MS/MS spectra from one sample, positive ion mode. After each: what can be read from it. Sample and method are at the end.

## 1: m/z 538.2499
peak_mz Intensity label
136.0757 55 C8H10NO+
141.0659 5 C6H9N2O2+
159.0766 8 C6H11N2O3+
187.0712 38 C7H11N2O4+
205.0817 18 C7H13N2O5+
207.1126 9 C11H15N2O2+
235.1077 14 C12H15N2O3+
235.1440 100 C13H19N2O2+
236.1476 7
258.1079 3
263.1389 72 C14H19N2O3+
264.1416 4
276.1187 12 C10H18N3O6+
334.1760 16
350.1346 11
439.1825 4
449.2015 4
ID: Ion formula probably C22H37N5NaO9+. Another ion of the same compound would help confirm this. Elutes at 0.9 min.

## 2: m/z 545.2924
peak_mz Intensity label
101.0709 4
130.0499 17 C5H8NO3+
147.0763 100 C5H11N2O3+
159.0765 4
185.1647 50 C10H21N2O+
186.1679 5
187.0716 8
201.0866 7 C8H13N2O4+
213.1596 25 C11H21N2O2+
218.1135 28 C8H16N3O4+
231.0973 3
239.1752 5 C13H23N2O2+
286.1393 10 C12H20N3O5+
300.1551 5 C13H22N3O5+
315.1299 9 C12H19N4O6+
328.1866 59 C15H26N3O5+
329.1894 6
333.1400 16 C12H21N4O7+
371.2283 9
399.2235 7 C18H31N4O6+
432.2086 6 C17H30N5O8+
545.2924 4 C23H41N6O9+ (precursor)
ID: Ion formula probably C23H41N6O9+. Elutes at 0.6 min.

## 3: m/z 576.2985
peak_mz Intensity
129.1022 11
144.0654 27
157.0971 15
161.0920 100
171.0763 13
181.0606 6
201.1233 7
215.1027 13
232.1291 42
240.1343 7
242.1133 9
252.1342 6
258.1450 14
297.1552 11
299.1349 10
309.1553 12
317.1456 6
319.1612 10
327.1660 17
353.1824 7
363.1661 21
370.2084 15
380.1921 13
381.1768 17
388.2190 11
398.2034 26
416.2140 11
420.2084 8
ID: Low-mass fragments fit 171.0763 C7H11N2O3+, 161.0920 C6H13N2O3+, 157.0971 C7H13N2O2+, 144.0654 C6H10NO3+, 129.1022 C6H13N2O+. Elutes at 0.6 min.

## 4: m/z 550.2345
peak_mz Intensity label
134.0448 4 C4H8NO4+
143.0815 7 C6H11N2O2+
161.0919 19 C6H13N2O3+
171.0763 28 C7H11N2O3+
189.0869 77 C7H13N2O4+
190.0903 4
201.1232 100 C9H17N2O3+
202.1268 4
203.0659 7 C7H11N2O5+
221.0766 29 C7H13N2O6+
229.1182 95 C10H17N2O4+
230.1218 5
260.0874 15 C9H14N3O6+
284.1605 24 C13H22N3O4+
285.1438 4
286.1034 27 C11H16N3O6+
304.1137 21 C11H18N3O7+
312.1552 27 C14H22N3O5+
322.1241 28 C11H20N3O8+
330.1656 28 C14H24N3O6+
353.1814 4
354.1655 5 C16H24N3O6+
371.1921 4
381.1770 5 C17H25N4O6+
399.1876 18 C17H27N4O7+
496.2029 5 C21H30N5O9+
514.2132 5 C21H32N5O10+
532.2245 5 C21H34N5O11+
ID: Likely formula C21H35N5O12 ([M+H]+, ion C21H36N5O12+). Elutes at 0.6 min.

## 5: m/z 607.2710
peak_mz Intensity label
101.0709 16 C4H9N2O+
102.0548 9 C4H8NO2+
129.0657 43 C5H9N2O2+
136.0755 11 C8H10NO+
144.0654 5 C6H10NO3+
161.0920 24 C6H13N2O3+
169.0970 6 C8H13N2O2+
187.1076 100 C8H15N2O3+
188.1108 5
232.1290 6 C9H18N3O4+
247.1074 11 C13H15N2O3+
258.1082 40 C10H16N3O5+
261.1229 4
293.1132 8
329.1817 17
350.1710 10 C17H24N3O5+
375.1650 4
376.1502 11 C18H22N3O6+
393.1764 8
ID: Ion formula probably C27H39N6O10+. Elutes at 1.5 min.
Candidates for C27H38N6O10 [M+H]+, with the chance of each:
- CC(NC(=O)C1CCCN1C(=O)C(Cc1ccc(O)cc1)NC(=O)C(C)NC(=O)C(CCC(=O)O)NC(=O)CN)C(=O)O (in silico) 11%
- other 89%

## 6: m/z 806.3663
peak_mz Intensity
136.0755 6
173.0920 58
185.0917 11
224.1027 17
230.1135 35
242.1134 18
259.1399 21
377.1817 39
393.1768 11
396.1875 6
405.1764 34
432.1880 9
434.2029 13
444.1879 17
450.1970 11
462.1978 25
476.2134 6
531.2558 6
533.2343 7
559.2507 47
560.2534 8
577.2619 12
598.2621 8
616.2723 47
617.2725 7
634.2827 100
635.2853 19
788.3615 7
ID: Low-mass fragments fit 173.0920 C7H13N2O3+, 136.0755 C8H10NO+. Elutes at 1.7 min.

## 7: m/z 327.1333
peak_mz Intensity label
107.0491 14 C7H7O+
136.0756 100 C8H10NO+
137.0789 4
193.0970 3
221.0919 21 C11H13N2O3+
254.1172 7 C16H16NO2+
299.1387 20 C17H19N2O3+
327.1336 26 C18H19N2O4+ (precursor)
ID: Likely O=C1NC(Cc2ccc(O)cc2)C(=O)NC1Cc1ccc(O)cc1 or a close isomer (C18H18N2O4, [M+H]+). Elutes at 1.8 min.
Candidates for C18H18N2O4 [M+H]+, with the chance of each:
- O=C1NC(Cc2ccc(O)cc2)C(=O)NC1Cc1ccc(O)cc1 78%
- other 22%

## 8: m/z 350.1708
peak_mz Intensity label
136.0756 18 C8H10NO+
187.1076 100 C8H15N2O3+
188.1109 4
233.1284 21 C13H17N2O2+
261.1232 11 C14H17N2O3+
350.1710 8 C17H24N3O5+ (precursor)
ID: [M+H]+ of C17H23N3O5; a weak lead is Tyr-Pro-Ala, CC(NC(=O)C1CCCN1C(=O)C(N)Cc1ccc(O)cc1)C(=O)O or something close to it. Elutes at 0.6 min.
Candidates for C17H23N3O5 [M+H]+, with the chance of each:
- Tyr-Pro-Ala, CC(NC(=O)C1CCCN1C(=O)C(N)Cc1ccc(O)cc1)C(=O)O 58%
- other 42%

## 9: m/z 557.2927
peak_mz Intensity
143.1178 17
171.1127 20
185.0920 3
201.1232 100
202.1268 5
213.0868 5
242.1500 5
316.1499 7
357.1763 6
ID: Low-mass fragments fit 171.1127 C8H15N2O2+, 143.1178 C7H15N2O+. Tentative formulas, best first: C24H41N6O9+ (94% of fragment height). Elutes at 1.7 min.

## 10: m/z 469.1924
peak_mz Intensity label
136.0756 17 C8H10NO+
137.0595 4
175.0713 7 C6H11N2O4+
179.0701 29 C10H11O3+
185.0555 72 C7H9N2O4+
186.0590 4
196.0966 100 C10H14NO3+
197.1001 6
203.0660 13 C7H11N2O5+
207.1127 6 C11H15N2O2+
211.0710 6 C9H11N2O4+
228.0979 7 C9H14N3O4+
256.0926 39 C10H14N3O5+
267.1337 27 C13H19N2O4+
274.1037 3
295.0937 6
ID: Likely formula C20H28N4O9 ([M+H]+, ion C20H29N4O9+). This scan alone may not settle the call. Elutes at 1.6 min.

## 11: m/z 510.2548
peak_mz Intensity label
100.0756 7 C5H10NO+
136.0757 18 C8H10NO+
145.0971 20 C6H13N2O2+
155.0814 35 C7H11N2O2+
157.0971 37 C7H13N2O2+
165.0547 9 C9H9O3+
173.0920 48 C7H13N2O3+
173.1284 13 C8H17N2O2+
182.0811 100 C9H12NO3+
183.0845 6
183.1127 7 C9H15N2O2+
193.0970 10 C10H13N2O2+
201.1233 18 C9H17N2O3+
209.1284 18 C11H17N2O2+
226.1548 11 C11H20N3O2+
230.1132 6 C9H16N3O4+
239.1025 88 C11H15N2O4+
240.1062 7
242.1133 17 C10H16N3O4+
254.1498 100 C12H20N3O3+
255.1539 7
258.1450 10 C11H20N3O4+
283.1760 6
293.1490 9 C15H21N2O4+
311.1712 10
329.1819 20 C14H25N4O5+
338.1708 43 C16H24N3O5+
400.0661 7
ID: Ion formula probably C23H36N5O8+. Elutes at 1.8 min.

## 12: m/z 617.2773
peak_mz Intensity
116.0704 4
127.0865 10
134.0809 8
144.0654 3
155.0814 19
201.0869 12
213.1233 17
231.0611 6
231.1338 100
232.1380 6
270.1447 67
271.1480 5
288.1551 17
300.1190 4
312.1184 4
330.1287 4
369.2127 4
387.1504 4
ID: Low-mass fragments fit 155.0814 C7H11N2O2+, 134.0809 C5H12NO3+, 127.0865 C6H11N2O+. Tentative formulas, best first: C25H41N6O12+ (96% of fragment height). Elutes at 1.5 min.

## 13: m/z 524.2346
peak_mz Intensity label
117.0658 6 C4H9N2O2+
120.0807 41 C8H10N+
134.0446 11 C4H8NO4+
145.0607 29 C5H9N2O3+
203.0658 3
219.1491 100 C13H19N2O+
220.1528 7
221.0767 8 C7H13N2O6+
247.1439 37 C14H19N2O2+
248.1470 5
260.0876 18 C9H14N3O6+
278.0980 13 C9H16N3O7+
304.1651 8 C16H22N3O3+
387.1506 5 C15H23N4O8+
ID: Likely formula C23H33N5O9 ([M+H]+, ion C23H34N5O9+). Elutes at 1.0 min.

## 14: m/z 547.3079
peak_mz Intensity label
128.1067 9 C7H14NO+
131.0815 32 C5H11N2O2+
159.0764 100 C6H11N2O3+
161.0919 60 C6H13N2O3+
169.0968 14 C8H13N2O2+
173.1283 47 C8H17N2O2+
183.1127 89 C9H15N2O2+
187.1076 49 C8H15N2O3+
201.1231 80 C9H17N2O3+
237.1593 18 C13H21N2O2+
240.1340 43 C11H18N3O3+
248.1239 43 C9H18N3O5+
258.1446 12 C11H20N3O4+
270.1447 33 C12H20N3O4+
282.1810 92 C14H24N3O3+
288.1552 21 C12H22N3O5+
300.1919 10 C14H26N3O4+
306.1445 12
323.1711 92
341.1817 100
347.1922 20 C14H27N4O6+
359.1925 21 C15H27N4O6+
369.2128 29
376.1474 15
387.2234 20 C17H31N4O6+
412.2545 11
422.2392 32
440.2504 20 C20H34N5O6+
ID: Ion formula probably C23H43N6O9+. Elutes at 1.7 min.

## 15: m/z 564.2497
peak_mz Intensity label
102.0549 6 C4H8NO2+
143.0811 6 C6H11N2O2+
148.0603 50 C5H10NO4+
161.0921 19 C6H13N2O3+
171.0763 29 C7H11N2O3+
189.0868 64 C7H13N2O4+
201.1231 100 C9H17N2O3+
202.1268 6
217.0819 9 C8H13N2O5+
229.1182 100 C10H17N2O4+
230.1217 8
235.0923 57 C8H15N2O6+
266.1506 5 C13H20N3O3+
274.1031 14 C10H16N3O6+
284.1603 21 C13H22N3O4+
294.1441 5 C14H20N3O4+
300.1187 31 C12H18N3O6+
312.1552 39 C14H22N3O5+
313.1577 4
318.1294 13 C12H20N3O7+
330.1656 30 C14H24N3O6+
336.1397 18 C12H22N3O8+
353.1815 4
354.1657 6 C16H24N3O6+
381.1768 8
399.1870 20
528.2289 4 C22H34N5O10+
546.2384 7 C22H36N5O11+
ID: Ion formula probably C22H38N5O12+. Elutes at 1.7 min.
Candidates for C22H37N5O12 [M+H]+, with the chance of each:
- CC(C)CC(NC(=O)C(CO)NC(=O)C(N)CCC(=O)O)C(=O)NC(CO)C(=O)NC(CCC(=O)O)C(=O)O 9%
- CCC(C)C(NC(=O)C(N)CC(=O)O)C(=O)NC(C(=O)NC(CO)C(=O)NC(CCC(=O)O)C(=O)O)C(C)O (in silico) 8%
- CC(C)C(N)C(=O)NC(CCC(=O)O)C(=O)NC(C(=O)NC(CCC(=O)O)C(=O)NC(CO)C(=O)O)C(C)O (in silico) 3%
- other 80%

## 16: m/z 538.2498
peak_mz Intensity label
102.0549 8 C4H8NO2+
120.0807 45 C8H10N+
145.0607 13 C5H9N2O3+
148.0603 81 C5H10NO4+
215.1390 5 C10H19N2O3+
217.0818 6 C8H13N2O5+
219.1491 100 C13H19N2O+
220.1525 8
235.0921 14 C8H15N2O6+
244.1290 3
247.1439 40 C14H19N2O2+
248.1473 3
274.1031 29 C10H16N3O6+
292.1137 17 C10H18N3O7+
304.1653 13 C16H22N3O3+
401.1663 8 C16H25N4O8+
ID: Ion formula probably C24H36N5O9+. Elutes at 1.7 min.

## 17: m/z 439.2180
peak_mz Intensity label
136.0756 100 C8H10NO+
137.0789 5
145.0971 15 C6H13N2O2+
173.0920 18 C7H13N2O3+
207.1130 4
235.1074 3
250.1072 4
267.1338 38 C13H19N2O4+
268.1375 4
291.1335 4 C15H19N2O4+
439.2163 4 C20H31N4O7+ (precursor)
ID: Ion formula probably C20H31N4O7+. Elutes at 1.6 min.

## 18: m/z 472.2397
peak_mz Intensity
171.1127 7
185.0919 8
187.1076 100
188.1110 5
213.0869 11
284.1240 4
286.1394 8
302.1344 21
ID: Low-mass fragments fit 171.1127 C8H15N2O2+. Tentative formulas, best first: C20H34N5O8+ (94% of fragment height). Elutes at 0.6 min.

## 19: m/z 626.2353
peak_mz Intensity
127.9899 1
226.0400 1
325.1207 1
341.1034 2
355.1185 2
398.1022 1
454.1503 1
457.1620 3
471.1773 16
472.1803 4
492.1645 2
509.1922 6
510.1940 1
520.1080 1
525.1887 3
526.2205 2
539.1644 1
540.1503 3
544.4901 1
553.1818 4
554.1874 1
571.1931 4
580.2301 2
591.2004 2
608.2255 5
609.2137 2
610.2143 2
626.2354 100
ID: Mass differences fit H2O to 608.2255, H2O + NH3 to 591.2004, CH2O2 to 580.2301. Tentative formulas, best first: C31H36N3O11+ (89% of fragment height). Elutes at 1.7 min.

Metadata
Source: Streptomyces sp.
Mass spectrometer: Q Exactive
Preparation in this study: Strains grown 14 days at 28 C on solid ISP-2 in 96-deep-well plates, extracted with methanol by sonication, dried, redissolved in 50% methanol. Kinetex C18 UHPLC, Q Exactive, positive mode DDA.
Study design: Culture extracts of about 100 Streptomyces strains grown on ISP-2 agar medium were profiled by untargeted LC-MS/MS to expand public MS/MS data on actinomycete natural products. The design is a survey of many strains, with no treatment comparison.
Material: culture extract
Method: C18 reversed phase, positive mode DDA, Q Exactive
Medium: ISP-2 agar
Extract: methanol
Time: 14 days
Dataset: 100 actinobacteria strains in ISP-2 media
